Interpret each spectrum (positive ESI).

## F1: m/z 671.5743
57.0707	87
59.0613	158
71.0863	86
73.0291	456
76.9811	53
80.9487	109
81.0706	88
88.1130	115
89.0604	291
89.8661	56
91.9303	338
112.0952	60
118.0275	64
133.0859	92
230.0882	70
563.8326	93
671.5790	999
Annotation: Tentatively the lipid CE 18:2 (C45H76O2, [M+Na]+). tR 1051 s.

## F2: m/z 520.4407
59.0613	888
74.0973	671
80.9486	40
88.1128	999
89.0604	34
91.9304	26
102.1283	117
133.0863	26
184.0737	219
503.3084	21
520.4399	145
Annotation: By mass alone: 102.1283 C6H16N+, 88.1128 C5H14N+, 74.0973 C4H12N+, 59.0613 C2H7N2+. No formula scored well. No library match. tR 1051 s.

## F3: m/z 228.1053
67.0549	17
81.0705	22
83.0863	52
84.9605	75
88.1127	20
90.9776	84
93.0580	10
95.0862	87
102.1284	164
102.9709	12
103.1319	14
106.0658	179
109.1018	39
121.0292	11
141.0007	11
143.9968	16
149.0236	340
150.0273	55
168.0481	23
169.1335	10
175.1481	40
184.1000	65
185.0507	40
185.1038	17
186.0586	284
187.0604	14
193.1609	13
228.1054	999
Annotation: Best ion formula, uncertain: C11H18NO2S+. This spectrum alone may not be enough to confirm it. tR 1051 s.

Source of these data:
Sample origin: Homo sapiens
Mass spectrometer: Q-Exactive
Preparation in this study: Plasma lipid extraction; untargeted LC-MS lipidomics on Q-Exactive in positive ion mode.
Sample: material: plasma; clinical group: normal control; method: positive mode LC-MS, Q-Exactive
Dataset: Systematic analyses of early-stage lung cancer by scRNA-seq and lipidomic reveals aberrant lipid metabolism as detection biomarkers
